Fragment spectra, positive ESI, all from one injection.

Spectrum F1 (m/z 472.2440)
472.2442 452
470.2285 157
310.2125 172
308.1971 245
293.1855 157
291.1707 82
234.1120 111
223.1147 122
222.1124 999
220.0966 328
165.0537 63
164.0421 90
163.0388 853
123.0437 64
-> [M+H]+ of C25H33N3O6; best candidate, uncertain: O=C(C=Cc1ccc(O)c(O)c1)NCCCCNCCCNC(=O)CCc1ccc(O)c(O)c1. Eluted at 194 s.
Peak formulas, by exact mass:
  m/z 472.2442 C25H34N3O6+ (precursor)
  m/z 310.2125 C16H28N3O3+
  m/z 308.1971 C16H26N3O3+
  m/z 293.1855 C16H25N2O3+
  m/z 291.1707 C16H23N2O3+
  m/z 234.1120 C13H16NO3+
  m/z 222.1124 C12H16NO3+
  m/z 220.0966 C12H14NO3+
  m/z 165.0537 C9H9O3+
  m/z 163.0388 C9H7O3+
  m/z 123.0437 C7H7O2+
Possible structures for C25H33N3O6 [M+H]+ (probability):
  0.67 O=C(C=Cc1ccc(O)c(O)c1)NCCCCNCCCNC(=O)CCc1ccc(O)c(O)c1
  0.33 none of these

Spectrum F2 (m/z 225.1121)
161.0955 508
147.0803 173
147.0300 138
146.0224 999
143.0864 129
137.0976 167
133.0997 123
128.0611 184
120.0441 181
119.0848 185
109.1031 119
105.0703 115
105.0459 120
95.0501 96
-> Tentative composition C12H17O4+. Much of the strong signal is not assigned to this ion. Eluted at 208 s.

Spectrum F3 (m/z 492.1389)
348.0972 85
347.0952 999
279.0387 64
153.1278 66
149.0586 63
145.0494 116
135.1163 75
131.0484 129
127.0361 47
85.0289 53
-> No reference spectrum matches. No confident formula. Fragments with one fitting formula: 153.1278 C10H17O+, 145.0494 C6H9O4+, 135.1163 C10H15+, 85.0289 C4H5O2+. Eluted at 211 s.

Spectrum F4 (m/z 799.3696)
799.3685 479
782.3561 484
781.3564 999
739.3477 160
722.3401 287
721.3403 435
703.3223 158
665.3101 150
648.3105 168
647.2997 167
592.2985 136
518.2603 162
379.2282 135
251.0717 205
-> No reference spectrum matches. No confident formula. Mass differences fit H2O to 781.3564, C2H4O2 to 739.3477. Eluted at 221 s.

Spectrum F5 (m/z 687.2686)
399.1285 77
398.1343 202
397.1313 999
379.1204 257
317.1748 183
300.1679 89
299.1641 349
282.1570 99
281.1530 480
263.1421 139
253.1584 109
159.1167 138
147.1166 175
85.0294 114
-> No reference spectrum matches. Tentative formulas, best first: C39H40N2NaO8+ (93% of fragment height). Fragments with one fitting formula: 159.1167 C12H15+, 147.1166 C11H15+. Eluted at 222 s.

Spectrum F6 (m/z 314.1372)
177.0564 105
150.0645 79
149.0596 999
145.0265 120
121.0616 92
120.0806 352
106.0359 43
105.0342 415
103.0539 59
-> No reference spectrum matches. No confident formula. Fragments with one fitting formula: 120.0806 C8H10N+, 103.0539 C8H7+. Eluted at 221 s.

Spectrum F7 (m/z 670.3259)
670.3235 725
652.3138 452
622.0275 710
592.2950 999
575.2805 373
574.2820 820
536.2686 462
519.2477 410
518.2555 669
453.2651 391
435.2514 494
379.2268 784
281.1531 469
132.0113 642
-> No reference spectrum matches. No confident formula. Mass differences fit H2O to 652.3138. Eluted at 213 s.

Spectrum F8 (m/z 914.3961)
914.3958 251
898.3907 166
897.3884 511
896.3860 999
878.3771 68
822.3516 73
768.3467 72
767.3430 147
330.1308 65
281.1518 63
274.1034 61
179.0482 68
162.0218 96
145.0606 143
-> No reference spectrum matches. No confident formula. Mass differences fit H2O to 896.3860. Fragments with one fitting formula: 145.0606 C5H9N2O3+. Eluted at 225 s.

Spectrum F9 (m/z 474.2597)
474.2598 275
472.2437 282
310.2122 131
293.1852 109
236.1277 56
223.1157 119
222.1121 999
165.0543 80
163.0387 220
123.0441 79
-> [M+H]+ of C25H35N3O6; best candidate, uncertain: Di-dihydrocaffeoyl spermidine, O=C(CCc1ccc(O)c(O)c1)NCCCCNCCCNC(=O)CCc1ccc(O)c(O)c1. Class: Phenols. Eluted at 192 s.
Peak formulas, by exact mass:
  m/z 474.2598 C25H36N3O6+ (precursor)
  m/z 310.2122 C16H28N3O3+
  m/z 293.1852 C16H25N2O3+
  m/z 236.1277 C13H18NO3+
  m/z 222.1121 C12H16NO3+
  m/z 165.0543 C9H9O3+
  m/z 163.0387 C9H7O3+
  m/z 123.0441 C7H7O2+
Possible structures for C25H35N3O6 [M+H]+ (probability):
  0.65 Di-dihydrocaffeoyl spermidine, O=C(CCc1ccc(O)c(O)c1)NCCCCNCCCNC(=O)CCc1ccc(O)c(O)c1
  0.17 NCCCCN(CCCNC(=O)CCc1ccc(O)c(O)c1)C(=O)CCc1ccc(O)c(O)c1
  0.10 NCCCN(CCCCNC(=O)CCc1ccc(O)c(O)c1)C(=O)CCc1ccc(O)c(O)c1
  0.07 NCCCNCCCCN(C(=O)CCc1ccc(O)c(O)c1)C(=O)CCc1ccc(O)c(O)c1
  0.01 none of these

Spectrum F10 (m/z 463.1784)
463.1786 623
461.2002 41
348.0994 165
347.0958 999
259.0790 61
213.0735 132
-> Tentative composition C18H32NaO12+. Eluted at 200 s.
Peak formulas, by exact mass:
  m/z 463.1786 C18H32NaO12+ (precursor)
  m/z 347.0958 C12H20NaO10+
  m/z 259.0790 C9H16NaO7+
  m/z 213.0735 C8H14NaO5+

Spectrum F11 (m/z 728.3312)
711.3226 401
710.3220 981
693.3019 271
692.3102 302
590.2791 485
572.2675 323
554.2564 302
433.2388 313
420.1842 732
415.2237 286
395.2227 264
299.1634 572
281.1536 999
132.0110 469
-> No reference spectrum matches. No confident formula. Mass differences fit H2O to 710.3220, 2 H2O to 692.3102. Eluted at 220 s.

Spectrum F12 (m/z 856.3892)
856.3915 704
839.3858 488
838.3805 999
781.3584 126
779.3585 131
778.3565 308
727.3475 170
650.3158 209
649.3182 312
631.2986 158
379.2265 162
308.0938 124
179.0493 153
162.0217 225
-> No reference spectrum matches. No confident formula. Mass differences fit C2H5NO2 to 781.3584, C5H7NO3 to 727.3475. Eluted at 220 s.

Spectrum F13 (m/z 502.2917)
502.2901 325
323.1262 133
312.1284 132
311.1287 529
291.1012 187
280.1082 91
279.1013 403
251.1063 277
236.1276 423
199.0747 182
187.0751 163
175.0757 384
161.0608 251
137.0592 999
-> Likely formula C27H39N3O6 ([M+H]+, ion C27H40N3O6+). Class: Phenols. A better scan would help confirm this. Eluted at 226 s.
Peak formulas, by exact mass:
  m/z 502.2901 C27H40N3O6+ (precursor)
  m/z 311.1287 C19H19O4+
  m/z 251.1063 C17H15O2+
  m/z 236.1276 C13H18NO3+
  m/z 199.0747 C13H11O2+
  m/z 187.0751 C12H11O2+
  m/z 175.0757 C11H11O2+
  m/z 137.0592 C8H9O2+
Possible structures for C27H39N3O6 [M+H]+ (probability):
  0.13 COc1cc(CCC(=O)NCCCCNCCCNC(=O)CCc2ccc(O)c(OC)c2)ccc1O (in silico)
  0.03 COc1ccc(CCC(=O)NCCCCNCCCNC(=O)CCc2ccc(OC)c(O)c2)cc1O (in silico)
  0.84 none of these

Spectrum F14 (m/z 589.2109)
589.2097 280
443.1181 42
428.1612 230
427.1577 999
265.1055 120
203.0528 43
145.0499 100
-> Likely formula C24H38O15 ([M+Na]+, ion C24H38NaO15+). Eluted at 207 s.
Peak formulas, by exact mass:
  m/z 589.2097 C24H38NaO15+ (precursor)
  m/z 427.1577 C18H28NaO10+
  m/z 203.0528 C6H12NaO6+
  m/z 145.0499 C6H9O4+
Possible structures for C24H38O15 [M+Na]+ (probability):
  0.13 CC(=CC=CCC(C)C(O)CC(=O)O)C(=O)OCC1OC(OC2(CO)OC(CO)C(O)C2O)C(O)C(O)C1O
  0.87 none of these

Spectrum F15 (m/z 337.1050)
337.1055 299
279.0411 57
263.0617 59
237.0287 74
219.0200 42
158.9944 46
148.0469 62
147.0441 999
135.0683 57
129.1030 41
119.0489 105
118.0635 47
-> [M+Na]+ of C18H18O5, probably Diethylene glycol dibenzoate, O=C(OCCOCCOC(=O)c1ccccc1)c1ccccc1. This ion alone may not settle the call. Eluted at 195 s.
Peak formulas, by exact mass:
  m/z 337.1055 C18H18NaO5+ (precursor)
  m/z 147.0441 C9H7O2+
  m/z 119.0489 C8H7O+

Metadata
Source given for the study: food metagenome
Instrument: maXis
Method: dilution 1x
Material: ground cherry
Project: GFOP - subsets - Qemistree
Tags: food, global foodomics
Accession: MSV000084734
